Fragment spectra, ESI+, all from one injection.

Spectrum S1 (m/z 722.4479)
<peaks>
85.1014: 0.17 C6H13+
87.0442: 0.27 C4H7O2+
89.0598: 1.00
121.0649: 0.17 C8H9O+
133.0860: 0.65
147.0806: 0.13 C10H11O+
177.1124: 0.15
247.2059: 0.25 C17H27O+
259.1695: 0.31 C17H23O2+
291.2321: 0.31 C19H31O2+
</peaks>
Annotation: Tentative composition C39H64NO11+. (p = 0.56). Retention 10.5 min.

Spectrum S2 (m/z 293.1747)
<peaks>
161.0962: 0.11 C11H13O+ (C6H12O3 lost)
177.0911: 0.16 C11H13O2+ (C6H12O2 lost)
203.1069: 0.05 C13H15O2+ (C4H10O2 lost)
209.1172: 0.06 C12H17O3+ (C5H8O lost)
215.1434: 0.04 C15H19O+ (C2H6O3 lost)
219.1384: 0.05 C14H19O2+ (C3H6O2 lost)
233.1540: 0.06 C15H21O2+ (C2H4O2 lost)
251.1646: 0.05 C15H23O3+ (C2H2O lost)
261.1488: 1.00 C16H21O3+ (CH4O lost)
293.1743: 0.20 C17H25O4+ (precursor)
</peaks>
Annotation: Ion C17H25O4+, likely [M+H]+ of C17H24O4; structure open. (p = 0.85). Retention 10.4 min.

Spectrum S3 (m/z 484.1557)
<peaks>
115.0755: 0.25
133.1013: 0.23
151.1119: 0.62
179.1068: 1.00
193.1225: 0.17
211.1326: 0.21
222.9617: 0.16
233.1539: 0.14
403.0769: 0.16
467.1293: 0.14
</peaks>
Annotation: Neutral losses: NH3 to 467.1293. Fragments with one fitting formula: 151.1119 C10H15O+, 133.1013 C10H13+, 115.0755 C6H11O2+. Retention 10.5 min.

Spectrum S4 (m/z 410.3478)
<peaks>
85.1014: 0.21 C6H13+
89.0599: 1.00
97.1013: 0.03
133.0861: 0.56
151.0970: 0.04 C6H15O4+
177.1124: 0.10
195.1232: 0.07 C8H19O5+
239.1490: 0.30 C10H23O6+ (C11H25N lost)
243.2314: 0.04
393.3212: 0.29 C21H45O6+ (NH3 lost)
</peaks>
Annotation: [M+NH4]+ of C21H44O6; a weak lead is 2-[2-[2-[2-(2-undecoxyethoxy)ethoxy]ethoxy]ethoxy]ethanol, CCCCCCCCCCCOCCOCCOCCOCCOCCO or something close to it. Class: Organooxygen compounds. (p = 0.65). Retention 10.5 min.
Candidates for C21H44O6 [M+NH4]+, with the chance of each: 0.65 2-[2-[2-[2-(2-undecoxyethoxy)ethoxy]ethoxy]ethoxy]ethanol, CCCCCCCCCCCOCCOCCOCCOCCOCCO | 0.05 CC(C)CCCCCCCCOCCOCCOCCOCCOCCO | 0.30 something else

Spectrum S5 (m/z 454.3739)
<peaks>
81.0701: 0.05 C6H9+
85.1014: 0.20 C6H13+
89.0599: 1.00 C4H9O2+
95.0856: 0.05 C7H11+
133.0860: 0.50 C6H13O3+
177.1128: 0.13 C8H17O4+
239.1485: 0.05 C10H23O6+
243.2321: 0.07 C15H31O2+
283.1755: 0.17 C12H27O7+ (C11H25N lost)
437.3477: 0.20 C23H49O7+ (NH3 lost)
</peaks>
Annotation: [M+NH4]+ of C23H48O7; a weak lead is CCCCCCCCCCCOCCOCCOCCOCCOCCOCCO or something close to it. (p = 0.64). Retention 10.5 min.
Candidates for C23H48O7 [M+NH4]+, with the chance of each: 0.64 CCCCCCCCCCCOCCOCCOCCOCCOCCOCCO | 0.36 something else

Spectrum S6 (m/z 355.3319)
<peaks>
81.0702: 0.43 C6H9+
93.0700: 0.34 C7H9+
95.0856: 0.38 C7H11+
121.1012: 0.38 C9H13+
135.1170: 0.32 C10H15+
226.1805: 1.00 C13H24NO2+ (C8H19N lost)
255.1747: 0.40
273.1855: 0.73
287.2011: 0.31
305.2125: 0.33
</peaks>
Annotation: Ion C21H43N2O2+, likely [M+H]+ of C21H42N2O2; structure open. Class: Carboxylic acids and derivatives. A better scan would help confirm this. (p = 0.84). Retention 10.5 min.

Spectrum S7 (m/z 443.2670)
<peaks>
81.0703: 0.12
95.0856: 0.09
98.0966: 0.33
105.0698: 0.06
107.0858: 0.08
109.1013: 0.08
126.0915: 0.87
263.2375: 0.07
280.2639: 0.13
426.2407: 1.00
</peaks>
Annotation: Neutral losses: NH3 to 426.2407. Fragments with one fitting formula: 126.0915 C7H12NO+, 109.1013 C8H13+, 107.0858 C8H11+, 105.0698 C8H9+, 98.0966 C6H12N+, 95.0856 C7H11+, 81.0703 C6H9+. Ranked ion formulas (unconfirmed): C27H36N2NaO2+ (94% of fragment height). Retention 10.5 min.

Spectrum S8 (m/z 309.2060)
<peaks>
145.0860: 0.07 C7H13O3+ (C11H16O lost)
161.0963: 0.05 C11H13O+ (C7H16O3 lost)
179.1067: 0.05 C11H15O2+ (C7H14O2 lost)
193.1225: 0.28 C12H17O2+ (C6H12O2 lost)
203.1432: 0.19 C14H19O+ (C4H10O3 lost)
221.1195: 0.24
221.1537: 1.00 C14H21O2+ (C4H8O2 lost)
235.1695: 0.08 C15H23O2+ (C3H6O2 lost)
253.1436: 0.07 C14H21O4+ (C4H8 lost)
277.1800: 0.34 C17H25O3+ (CH4O lost)
</peaks>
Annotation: Ion C18H29O4+, likely [M+H]+ of C18H28O4; structure open. (p = 0.83). Retention 10.5 min.

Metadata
Source given for the study: Ocean Environmental Samples
MS platform: Q Exactive
Method: Q Exactive LC-MS
Dataset: 220420 PlumesBlooms EnvMetabOrbi
Accession: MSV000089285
